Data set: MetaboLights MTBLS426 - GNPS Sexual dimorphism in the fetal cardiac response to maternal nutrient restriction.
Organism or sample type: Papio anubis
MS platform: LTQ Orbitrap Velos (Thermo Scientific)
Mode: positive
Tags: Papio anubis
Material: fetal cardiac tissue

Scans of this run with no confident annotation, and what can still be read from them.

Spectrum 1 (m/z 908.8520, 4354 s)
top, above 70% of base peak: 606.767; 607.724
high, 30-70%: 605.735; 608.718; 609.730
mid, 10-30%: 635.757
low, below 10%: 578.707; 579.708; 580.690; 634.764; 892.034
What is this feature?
Tentative composition C57H112NO6+. What was isolated is the M+2 isotope of that ion.

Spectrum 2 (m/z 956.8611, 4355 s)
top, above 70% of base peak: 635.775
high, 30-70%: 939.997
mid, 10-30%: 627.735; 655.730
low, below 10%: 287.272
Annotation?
Tentative composition C61H114NO6+.

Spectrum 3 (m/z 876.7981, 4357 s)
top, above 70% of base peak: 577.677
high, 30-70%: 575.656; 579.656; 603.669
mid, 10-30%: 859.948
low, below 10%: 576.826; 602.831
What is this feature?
Ion formula C55H106NO6+; adduct and structure open. This scan alone may not settle the call.

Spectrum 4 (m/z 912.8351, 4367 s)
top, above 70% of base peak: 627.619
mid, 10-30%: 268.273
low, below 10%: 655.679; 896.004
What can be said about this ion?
Tentative composition C59H110NO5+. This scan alone may not settle the call. (p = 0.75)

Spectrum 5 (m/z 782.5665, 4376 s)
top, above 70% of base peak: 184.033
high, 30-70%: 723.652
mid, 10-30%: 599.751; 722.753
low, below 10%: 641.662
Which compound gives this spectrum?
Tentative composition C44H81NO8P+.

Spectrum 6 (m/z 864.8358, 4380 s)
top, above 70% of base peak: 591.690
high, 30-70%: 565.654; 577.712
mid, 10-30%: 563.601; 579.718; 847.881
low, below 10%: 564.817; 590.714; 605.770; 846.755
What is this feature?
Tentative composition C55H110NO5+. This scan alone may not settle the call.

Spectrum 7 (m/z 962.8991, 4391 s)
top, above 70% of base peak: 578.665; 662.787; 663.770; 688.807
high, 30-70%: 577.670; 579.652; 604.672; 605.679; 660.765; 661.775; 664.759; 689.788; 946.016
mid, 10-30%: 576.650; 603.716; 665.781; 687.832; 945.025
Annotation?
Tentative composition C61H118NO6+. What was isolated is the M+2 isotope of that ion.

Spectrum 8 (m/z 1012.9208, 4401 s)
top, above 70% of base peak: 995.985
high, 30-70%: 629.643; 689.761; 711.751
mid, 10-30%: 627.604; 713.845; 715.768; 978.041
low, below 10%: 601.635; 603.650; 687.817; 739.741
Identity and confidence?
Tentative composition C65H122NO6+.

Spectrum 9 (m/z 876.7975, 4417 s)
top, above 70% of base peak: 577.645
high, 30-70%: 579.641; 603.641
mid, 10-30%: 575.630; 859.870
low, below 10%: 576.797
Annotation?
Tentative composition C55H106NO6+.

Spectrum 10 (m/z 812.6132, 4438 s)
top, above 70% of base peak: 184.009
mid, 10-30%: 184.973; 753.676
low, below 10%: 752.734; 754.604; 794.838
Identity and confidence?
Tentative composition C46H87NO8P+.

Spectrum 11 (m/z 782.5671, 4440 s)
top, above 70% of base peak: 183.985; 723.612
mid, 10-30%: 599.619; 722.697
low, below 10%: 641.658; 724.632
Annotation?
Tentative composition C44H81NO8P+. This scan alone may not settle the call. Much of the strong signal is not assigned to this ion.

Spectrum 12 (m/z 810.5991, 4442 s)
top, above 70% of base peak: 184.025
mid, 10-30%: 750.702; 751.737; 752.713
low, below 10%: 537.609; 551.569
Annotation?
Tentative composition C46H85NO8P+.

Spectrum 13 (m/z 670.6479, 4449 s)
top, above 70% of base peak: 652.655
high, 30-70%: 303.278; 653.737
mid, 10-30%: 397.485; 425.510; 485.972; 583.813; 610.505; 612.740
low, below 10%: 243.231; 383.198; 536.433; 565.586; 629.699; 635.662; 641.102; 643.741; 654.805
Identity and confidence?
Tentative composition C45H84NO2+. This scan alone may not settle the call. Much of the strong signal is not assigned to this ion.

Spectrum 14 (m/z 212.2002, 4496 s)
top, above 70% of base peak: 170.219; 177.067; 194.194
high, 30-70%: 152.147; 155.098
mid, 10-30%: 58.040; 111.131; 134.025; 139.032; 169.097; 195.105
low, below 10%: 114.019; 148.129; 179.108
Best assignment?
Tentative composition C13H26NO+. Much of the strong signal is not assigned to this ion.

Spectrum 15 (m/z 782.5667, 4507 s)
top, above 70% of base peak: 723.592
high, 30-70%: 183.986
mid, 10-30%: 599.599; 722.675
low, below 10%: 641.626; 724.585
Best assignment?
Tentative composition C44H81NO8P+. Much of the strong signal is not assigned to this ion.

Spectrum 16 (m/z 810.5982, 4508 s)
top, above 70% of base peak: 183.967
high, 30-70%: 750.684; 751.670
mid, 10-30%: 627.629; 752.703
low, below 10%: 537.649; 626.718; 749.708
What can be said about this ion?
Tentative composition C46H85NO8P+. Much of the strong signal is not assigned to this ion.

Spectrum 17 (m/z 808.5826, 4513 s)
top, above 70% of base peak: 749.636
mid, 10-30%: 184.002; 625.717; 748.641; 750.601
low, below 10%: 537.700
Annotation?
Tentative composition C46H83NO8P+. Much of the strong signal is not assigned to this ion.

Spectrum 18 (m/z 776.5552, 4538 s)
top, above 70% of base peak: 392.357
high, 30-70%: 385.348 [C27H45O+]
mid, 10-30%: 758.660
low, below 10%: 184.026; 390.344; 635.629; 733.678
What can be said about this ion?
Tentative composition C45H79NO7P+. This scan alone may not settle the call. (p = 0.74)

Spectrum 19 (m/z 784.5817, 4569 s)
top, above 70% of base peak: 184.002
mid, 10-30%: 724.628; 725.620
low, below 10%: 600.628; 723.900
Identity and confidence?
A weak lead: PC 36:3, C44H82NO8P, [M+H]+. This scan alone may not settle the call. (p = 0.68)

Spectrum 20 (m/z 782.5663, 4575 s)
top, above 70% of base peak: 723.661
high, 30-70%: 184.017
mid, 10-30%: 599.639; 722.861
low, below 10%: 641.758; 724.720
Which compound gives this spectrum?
Tentative composition C44H81NO8P+. Much of the strong signal is not assigned to this ion.

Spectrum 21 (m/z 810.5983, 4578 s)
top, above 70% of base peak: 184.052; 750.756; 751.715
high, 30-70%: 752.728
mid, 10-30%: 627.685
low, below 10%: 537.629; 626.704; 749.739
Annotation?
Ion formula C46H85NO8P+; adduct and structure open. Much of the strong signal is not assigned to this ion.

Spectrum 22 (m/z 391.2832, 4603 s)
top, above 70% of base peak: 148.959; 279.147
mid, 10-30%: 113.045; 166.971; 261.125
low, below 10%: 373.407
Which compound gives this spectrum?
Tentative composition C24H39O4+. This scan alone may not settle the call. Much of the strong signal is not assigned to this ion.

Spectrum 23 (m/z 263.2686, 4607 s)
top, above 70% of base peak: 132.138 [C7H18NO+]
mid, 10-30%: 222.977
What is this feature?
Tentative composition C14H35N2O2+. (p = 0.81)

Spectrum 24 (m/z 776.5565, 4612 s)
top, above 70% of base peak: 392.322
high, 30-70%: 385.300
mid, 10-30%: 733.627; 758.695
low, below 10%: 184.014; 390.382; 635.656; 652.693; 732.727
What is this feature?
Tentative composition C45H79NO7P+. (p = 0.51)

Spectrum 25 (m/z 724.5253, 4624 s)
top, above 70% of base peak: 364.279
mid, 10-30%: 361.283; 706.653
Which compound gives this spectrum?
Ion formula C41H75NO7P+; adduct and structure open. This scan alone may not settle the call.
